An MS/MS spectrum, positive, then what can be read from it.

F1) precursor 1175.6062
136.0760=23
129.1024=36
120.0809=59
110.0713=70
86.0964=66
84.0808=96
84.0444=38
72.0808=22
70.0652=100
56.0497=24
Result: Best ion formula, uncertain: C52H83N14O17+. Confidence 0.52. tR 4.7 min.

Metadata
Source: Mus musculus
Mass spectrometer: Q Exactive
This injection: material: ileum; extract: 70% methanol
Project: BAAT knockout mouse metabolome
Accession: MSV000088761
